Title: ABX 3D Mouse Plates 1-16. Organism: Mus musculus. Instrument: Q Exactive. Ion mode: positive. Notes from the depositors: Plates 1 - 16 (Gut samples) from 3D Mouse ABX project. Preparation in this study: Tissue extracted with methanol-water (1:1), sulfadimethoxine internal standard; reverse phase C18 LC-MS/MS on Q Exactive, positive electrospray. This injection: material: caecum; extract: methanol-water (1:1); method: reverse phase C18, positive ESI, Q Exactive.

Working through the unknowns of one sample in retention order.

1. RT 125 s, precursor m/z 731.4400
69.8894 57
70.0655 305 C4H8N+
72.0811 760 C4H10N+
74.0605 66 C3H8NO+
84.0807 117 C5H10N+
86.0966 999 C5H12N+
101.0708 86 C4H9N2O+
102.0547 115 C4H8NO2+
110.0716 92 C5H8N3+
112.0505 72 C4H6N3O+
129.1024 346
133.9804 62
136.0621 80 C5H6N5+
147.1129 119 C6H15N2O2+
150.8194 66
157.1339 340 C8H17N2O+
158.0920 93 C6H12N3O2+
172.0717 125 C6H10N3O3+
175.1192 152 C6H15N4O2+
185.1288 318 C9H17N2O2+
187.1075 77 C8H15N2O3+
201.1232 128 C9H17N2O3+
224.2193 75
242.1503 98 C11H20N3O3+
271.1404 328 C11H19N4O4+
271.1722 69 C7H23N6O5+
319.0559 64 C14H11N2O7+
731.4399 315 C31H59N10O10+ (precursor)
Annotation: Ion formula probably C31H59N10O10+.

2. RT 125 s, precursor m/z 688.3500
70.0655 329 C4H8N+
72.0811 999 C4H10N+
84.0446 62 C4H6NO+
84.0810 343 C5H10N+
86.0966 566 C5H12N+
88.0394 75 C3H6NO2+
101.0711 50 C4H9N2O+
102.0551 248 C4H8NO2+
102.0915 44 C5H12NO+
110.0716 60 C5H8N3+
114.0554 119 C5H8NO2+
129.1023 238
130.0867 109 C6H12NO2+
147.1130 140 C6H15N2O2+
155.0811 36
159.1131 229 C7H15N2O2+
169.1320 39
187.1080 228 C8H15N2O3+
199.1068 52
200.1402 39
211.1453 45
218.1500 68 C9H20N3O3+
227.1015 51
229.0827 191
245.0778 286
268.1654 68 C13H22N3O3+
358.1254 148
610.0038 37
Annotation: Ion formula probably C29H50N7O12+.

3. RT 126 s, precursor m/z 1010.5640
70.0655 999 C4H8N+
86.0966 181 C5H12N+
101.0713 58 C4H9N2O+
115.0867 140 C5H11N2O+
127.0866 49 C6H11N2O+
129.1024 149
141.1024 175 C7H13N2O+
155.0814 108 C7H11N2O2+
157.0974 32
167.0816 169 C8H11N2O2+
169.0973 302 C8H13N2O2+
185.0922 153 C8H13N2O3+
186.1243 157 C8H16N3O2+
195.0772 31
209.0911 33
226.1181 41 C10H16N3O3+
237.0879 31
239.1500 35
257.1610 41 C11H21N4O3+
258.1439 137 C9H18N6O3+•
275.1727 46
280.1652 150 C14H22N3O3+
283.1410 229
315.2029 36
340.1622 63
394.2068 35
422.2067 51
572.3405 101
Annotation: Likely formula C44H75N13O14 ([M+H]+, ion C44H76N13O14+).

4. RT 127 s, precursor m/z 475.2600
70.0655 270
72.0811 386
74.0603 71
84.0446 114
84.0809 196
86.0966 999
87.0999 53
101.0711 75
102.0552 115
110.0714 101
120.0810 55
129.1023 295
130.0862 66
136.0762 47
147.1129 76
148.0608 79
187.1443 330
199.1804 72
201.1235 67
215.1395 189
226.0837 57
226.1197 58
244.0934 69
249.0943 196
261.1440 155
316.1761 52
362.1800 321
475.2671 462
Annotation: Fragments with one fitting formula: 148.0608 C5H10NO4+, 147.1129 C6H15N2O2+, 130.0862 C6H12NO2+, 120.0810 C8H10N+, 110.0714 C5H8N3+, 102.0552 C4H8NO2+, 101.0711 C4H9N2O+, 86.0966 C5H12N+, 84.0809 C5H10N+, 84.0446 C4H6NO+, 74.0603 C3H8NO+, 72.0811 C4H10N+, 70.0655 C4H8N+. Commonly read as 86.0966 (leucine or isoleucine immonium), 84.0809 (lysine or pipecolate immonium), 70.0655 (proline immonium), though other structures fit.

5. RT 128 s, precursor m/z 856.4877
50.0311 55
58.8951 54
61.9324 48
70.0656 999 C4H8N+
72.0810 390 C4H10N+
74.0604 55 C3H8NO+
86.0963 241 C5H12N+
115.0866 89 C5H11N2O+
116.0706 82 C5H10NO2+
123.0582 56
129.1023 138
129.8232 69
140.0273 66
145.0972 248 C6H13N2O2+
155.1216 57
158.0931 69 C6H12N3O2+
169.0977 118 C8H13N2O2+
173.0921 549 C7H13N2O3+
175.1191 560 C6H15N4O2+
183.1496 631 C10H19N2O+
211.1435 98 C11H19N2O2+
272.1608 250 C12H22N3O4+
548.3426 71
Annotation: Likely formula C37H65N11O12 ([M+H]+, ion C37H66N11O12+).

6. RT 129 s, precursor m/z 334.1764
70.0655 999 C4H8N+
72.0811 92 C4H10N+
84.0445 50 C4H6NO+
84.0810 111 C5H10N+
86.0966 262 C5H12N+
110.0715 90 C5H8N3+
120.0810 134 C8H10N+
129.1024 75
130.0865 35
136.0765 31
141.1024 319 C7H13N2O+
147.1129 40 C6H15N2O2+
166.0864 40 C9H12NO2+
169.0973 208 C8H13N2O2+
188.0705 36
207.1130 47 C11H15N2O2+
263.1392 423 C14H19N2O3+ (loss of C3H5NO)
264.1420 36
334.1773 59 C17H24N3O4+ (precursor)
Annotation: Tentatively Ala-Pro-Phe, CC(N)C(=O)N1CCCC1C(=O)NC(Cc1ccccc1)C(=O)O or a related isomer (C17H23N3O4, [M+H]+). Likely class: Polypeptides.
Possible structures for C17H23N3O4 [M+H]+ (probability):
- Ala-Pro-Phe, CC(N)C(=O)N1CCCC1C(=O)NC(Cc1ccccc1)C(=O)O, p=0.62
- something else, p=0.38

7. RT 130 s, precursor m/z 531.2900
70.0655 539 C4H8N+
72.0812 268 C4H10N+
84.0445 113 C4H6NO+
84.0810 195 C5H10N+
86.0966 999 C5H12N+
88.0393 97 C3H6NO2+
101.0711 122 C4H9N2O+
102.0552 85 C4H8NO2+
110.0714 270 C5H8N3+
112.0875 70 C5H10N3+
116.0707 138 C5H10NO2+
129.1024 205
130.0866 84 C6H12NO2+
136.0760 76 C8H10NO+
147.1130 141 C6H15N2O2+
158.0928 164 C6H12N3O2+
173.0923 98 C7H13N2O3+
173.1290 72 C8H17N2O2+
175.1194 216 C6H15N4O2+
183.1132 73 C9H15N2O2+
201.0875 71 C8H13N2O4+
201.1236 449 C9H17N2O3+
215.1143 93 C8H15N4O3+
229.1191 166
229.1545 182 C11H21N2O3+
288.2032 139 C12H26N5O3+
416.2614 113 C17H34N7O5+
531.2888 487 C21H39N8O8+ (precursor)
Annotation: Ion formula probably C21H39N8O8+.

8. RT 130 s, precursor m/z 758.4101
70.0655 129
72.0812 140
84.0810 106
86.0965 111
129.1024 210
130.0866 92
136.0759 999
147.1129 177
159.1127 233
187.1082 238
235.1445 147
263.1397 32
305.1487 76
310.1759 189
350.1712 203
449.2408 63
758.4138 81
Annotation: Fragments with one fitting formula: 159.1127 C7H15N2O2+, 147.1129 C6H15N2O2+, 136.0759 C8H10NO+, 130.0866 C6H12NO2+, 86.0965 C5H12N+, 84.0810 C5H10N+, 72.0812 C4H10N+, 70.0655 C4H8N+. Commonly read as 136.0759 (tyrosine immonium), though other structures fit.

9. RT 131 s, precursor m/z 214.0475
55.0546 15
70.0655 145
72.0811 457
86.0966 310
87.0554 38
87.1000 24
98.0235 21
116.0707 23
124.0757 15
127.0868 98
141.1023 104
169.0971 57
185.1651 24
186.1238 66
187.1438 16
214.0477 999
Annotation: The ion is C10H9NNaO3+. Another ion of the same compound would help confirm this.

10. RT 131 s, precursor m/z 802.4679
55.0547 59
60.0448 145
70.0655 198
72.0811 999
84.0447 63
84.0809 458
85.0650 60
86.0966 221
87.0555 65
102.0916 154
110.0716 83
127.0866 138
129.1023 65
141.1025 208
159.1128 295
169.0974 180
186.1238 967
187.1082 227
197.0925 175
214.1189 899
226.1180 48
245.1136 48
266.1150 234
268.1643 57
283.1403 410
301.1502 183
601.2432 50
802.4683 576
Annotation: Fragments with one fitting formula: 169.0974 C8H13N2O2+, 159.1128 C7H15N2O2+, 141.1025 C7H13N2O+, 127.0866 C6H11N2O+, 110.0716 C5H8N3+, 102.0916 C5H12NO+, 87.0555 C3H7N2O+, 86.0966 C5H12N+, 85.0650 C5H9O+, 84.0809 C5H10N+, 84.0447 C4H6NO+, 72.0811 C4H10N+, 70.0655 C4H8N+, 60.0448 C2H6NO+, 55.0547 C4H7+. Commonly read as 86.0966 (leucine or isoleucine immonium), 84.0809 (lysine or pipecolate immonium), 70.0655 (proline immonium), though other structures fit.

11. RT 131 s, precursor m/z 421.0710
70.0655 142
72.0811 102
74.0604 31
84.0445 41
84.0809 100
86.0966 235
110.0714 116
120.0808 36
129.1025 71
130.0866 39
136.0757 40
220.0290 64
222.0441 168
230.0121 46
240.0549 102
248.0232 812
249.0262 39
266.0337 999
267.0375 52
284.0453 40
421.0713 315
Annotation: Fragments with one fitting formula: 110.0714 C5H8N3+, 86.0966 C5H12N+, 84.0809 C5H10N+, 72.0811 C4H10N+, 70.0655 C4H8N+. Commonly read as 86.0966 (leucine or isoleucine immonium), though other structures fit.

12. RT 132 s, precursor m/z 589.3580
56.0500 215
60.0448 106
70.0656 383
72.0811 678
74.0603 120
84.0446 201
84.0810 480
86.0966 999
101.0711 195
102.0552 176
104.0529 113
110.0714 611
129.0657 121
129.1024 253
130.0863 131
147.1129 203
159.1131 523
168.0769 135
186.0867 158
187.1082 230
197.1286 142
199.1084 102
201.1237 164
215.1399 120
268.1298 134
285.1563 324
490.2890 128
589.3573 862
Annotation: Fragments with one fitting formula: 168.0769 C7H10N3O2+, 159.1131 C7H15N2O2+, 147.1129 C6H15N2O2+, 130.0863 C6H12NO2+, 129.0657 C5H9N2O2+, 110.0714 C5H8N3+, 102.0552 C4H8NO2+, 101.0711 C4H9N2O+, 86.0966 C5H12N+, 84.0810 C5H10N+, 84.0446 C4H6NO+, 74.0603 C3H8NO+, 72.0811 C4H10N+, 70.0656 C4H8N+, 60.0448 C2H6NO+, 56.0500 C3H6N+. Commonly read as 110.0714 (histidine immonium), 86.0966 (leucine or isoleucine immonium), 84.0810 (lysine or pipecolate immonium), though other structures fit.

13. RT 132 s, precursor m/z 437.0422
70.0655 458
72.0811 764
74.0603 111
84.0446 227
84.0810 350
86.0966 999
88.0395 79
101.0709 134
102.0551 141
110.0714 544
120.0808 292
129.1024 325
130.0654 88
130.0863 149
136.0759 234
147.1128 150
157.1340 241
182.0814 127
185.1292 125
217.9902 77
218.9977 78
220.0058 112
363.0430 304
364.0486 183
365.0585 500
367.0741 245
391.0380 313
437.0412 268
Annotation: Neutral losses: CH2O2 to 391.0380, C2H2O3 to 363.0430. Fragments with one fitting formula: 157.1340 C8H17N2O+, 147.1128 C6H15N2O2+, 136.0759 C8H10NO+, 130.0863 C6H12NO2+, 130.0654 C9H8N+, 120.0808 C8H10N+, 110.0714 C5H8N3+, 102.0551 C4H8NO2+, 101.0709 C4H9N2O+, 88.0395 C3H6NO2+, 86.0966 C5H12N+, 84.0810 C5H10N+, 84.0446 C4H6NO+, 74.0603 C3H8NO+, 72.0811 C4H10N+, 70.0655 C4H8N+. Commonly read as 136.0759 (tyrosine immonium), 120.0808 (phenylalanine immonium), 110.0714 (histidine immonium), though other structures fit.

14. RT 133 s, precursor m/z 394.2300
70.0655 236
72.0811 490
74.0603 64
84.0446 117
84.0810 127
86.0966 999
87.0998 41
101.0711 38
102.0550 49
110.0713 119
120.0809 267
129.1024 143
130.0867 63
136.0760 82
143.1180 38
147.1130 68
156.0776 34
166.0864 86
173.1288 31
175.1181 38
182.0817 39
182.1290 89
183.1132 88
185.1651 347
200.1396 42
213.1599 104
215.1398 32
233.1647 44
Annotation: Fragments with one fitting formula: 147.1130 C6H15N2O2+, 136.0760 C8H10NO+, 130.0867 C6H12NO2+, 120.0809 C8H10N+, 110.0713 C5H8N3+, 86.0966 C5H12N+, 84.0810 C5H10N+, 84.0446 C4H6NO+, 74.0603 C3H8NO+, 72.0811 C4H10N+, 70.0655 C4H8N+. Commonly read as 120.0809 (phenylalanine immonium), 86.0966 (leucine or isoleucine immonium), 70.0655 (proline immonium), though other structures fit. Formula candidates: C15H32N5O7+, score 0.23.

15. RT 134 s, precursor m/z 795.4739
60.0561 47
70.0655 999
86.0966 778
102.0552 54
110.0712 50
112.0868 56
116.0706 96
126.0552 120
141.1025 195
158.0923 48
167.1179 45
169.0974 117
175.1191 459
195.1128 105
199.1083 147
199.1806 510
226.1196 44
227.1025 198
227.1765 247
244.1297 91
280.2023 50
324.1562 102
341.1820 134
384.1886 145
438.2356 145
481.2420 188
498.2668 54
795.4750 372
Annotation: Fragments with one fitting formula: 169.0974 C8H13N2O2+, 141.1025 C7H13N2O+, 126.0552 C6H8NO2+, 116.0706 C5H10NO2+, 112.0868 C5H10N3+, 102.0552 C4H8NO2+, 86.0966 C5H12N+, 70.0655 C4H8N+. Commonly read as 86.0966 (leucine or isoleucine immonium), 70.0655 (proline immonium), though other structures fit.

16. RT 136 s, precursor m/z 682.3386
70.0656 570 C4H8N+
72.0811 162 C4H10N+
84.0446 68 C4H6NO+
84.0810 76 C5H10N+
86.0964 304 C5H12N+
101.0713 60 C4H9N2O+
102.0554 46 C4H8NO2+
110.0713 209 C5H8N3+
116.0708 76 C5H10NO2+
120.0808 72 C8H10N+
129.1028 47
130.0868 60 C6H12NO2+
136.0759 150 C8H10NO+
147.1123 48 C6H15N2O2+
171.0768 76 C7H11N2O3+
175.1193 70 C6H15N4O2+
179.0434 55 C6H8N2NaO3+
247.1093 60 C16H16NaO+
337.1870 84
341.1456 55
383.1916 155
393.1772 57
454.2261 269
512.2348 154
553.2944 187 C23H42N6NaO8+
583.2726 263
664.3248 45
682.3381 999 C28H49N7NaO11+ (precursor)
Annotation: Likely formula C28H49N7O11 ([M+Na]+, ion C28H49N7NaO11+). Likely class: Carboxylic acids and derivatives. Another ion of the same compound would help confirm this.

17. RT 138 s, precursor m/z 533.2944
60.0449 77 C2H6NO+
70.0655 247 C4H8N+
72.0811 999 C4H10N+
84.0446 66 C4H6NO+
84.0809 72 C5H10N+
86.0966 637 C5H12N+
101.0711 70 C4H9N2O+
102.0551 56 C4H8NO2+
110.0713 112 C5H8N3+
129.1023 147
136.0759 170 C8H10NO+
145.0606 74 C5H9N2O3+
159.0919 53 C10H11N2+
169.0974 77 C8H13N2O2+
173.1287 496 C8H17N2O2+
187.1079 91 C8H15N2O3+
199.1078 55 C9H15N2O3+
201.1235 340 C9H17N2O3+
203.1388 56 C9H19N2O3+
213.1239 70 C10H17N2O3+
226.1184 71 C10H16N3O3+
244.1294 162 C10H18N3O4+
264.1349 64 C13H18N3O3+
290.1706 54 C12H24N3O5+
313.1502 137
327.1662 71
331.1620 85 C13H23N4O6+
426.2347 81 C19H32N5O6+
Annotation: Ion formula probably C22H41N6O9+.

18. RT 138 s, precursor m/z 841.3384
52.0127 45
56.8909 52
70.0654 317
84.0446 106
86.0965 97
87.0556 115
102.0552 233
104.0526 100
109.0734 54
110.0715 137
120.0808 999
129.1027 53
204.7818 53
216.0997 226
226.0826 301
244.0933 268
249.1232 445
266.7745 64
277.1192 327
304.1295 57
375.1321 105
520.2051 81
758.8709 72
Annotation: Fragments with one fitting formula: 120.0808 C8H10N+, 110.0715 C5H8N3+, 102.0552 C4H8NO2+, 87.0556 C3H7N2O+, 86.0965 C5H12N+, 84.0446 C4H6NO+, 70.0654 C4H8N+. Commonly read as 120.0808 (phenylalanine immonium), 70.0654 (proline immonium), though other structures fit.

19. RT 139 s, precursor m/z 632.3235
60.0448 85 C2H6NO+
70.0655 369 C4H8N+
72.0812 293 C4H10N+
74.0603 61 C3H8NO+
84.0446 248 C4H6NO+
84.0810 153 C5H10N+
86.0966 999 C5H12N+
87.1000 37
101.0711 187 C4H9N2O+
102.0548 138 C4H8NO2+
110.0712 160 C5H8N3+
120.0808 100 C8H10N+
129.1023 181
130.0864 78 C6H12NO2+
132.1021 67 C6H14NO2+
136.0757 37
147.1128 102 C6H15N2O2+
197.1288 79 C10H17N2O2+
201.1238 61 C9H17N2O3+
212.1041 39
215.1394 170 C10H19N2O3+
241.0828 67
243.1342 150 C11H19N2O4+
244.1652 68 C11H22N3O3+
258.1080 38
260.0874 127 C9H14N3O6+
371.1934 81 C16H27N4O6+
402.1598 127
Annotation: Ion formula probably C26H46N7O11+. This scan alone may not settle the call.
